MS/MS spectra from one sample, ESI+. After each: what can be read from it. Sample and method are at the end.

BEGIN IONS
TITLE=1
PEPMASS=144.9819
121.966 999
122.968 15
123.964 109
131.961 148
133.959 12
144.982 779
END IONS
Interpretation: Reads as inorganic or metal-containing ion. (p = 0.80). RT = 14.6 min

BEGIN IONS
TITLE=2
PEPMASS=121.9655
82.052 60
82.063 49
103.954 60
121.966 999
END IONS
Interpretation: Reads as inorganic or metal-containing ion. A better scan would help confirm this. (p = 0.78). RT = 14.6 min

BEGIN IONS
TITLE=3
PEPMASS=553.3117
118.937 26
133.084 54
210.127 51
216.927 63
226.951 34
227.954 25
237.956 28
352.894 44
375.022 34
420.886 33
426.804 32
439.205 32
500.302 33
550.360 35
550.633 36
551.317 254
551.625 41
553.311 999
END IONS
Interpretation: Best ion formula, uncertain: C28H50KO8+. This ion alone may not settle the call. RT = 14.6 min

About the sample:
Organism or sample type: Citrus sinensis
Instrument: maXis 4G
Study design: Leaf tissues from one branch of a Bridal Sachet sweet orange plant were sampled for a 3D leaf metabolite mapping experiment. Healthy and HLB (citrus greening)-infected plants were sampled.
Run details: extract: ethanol (100%); material: leaf
Dataset: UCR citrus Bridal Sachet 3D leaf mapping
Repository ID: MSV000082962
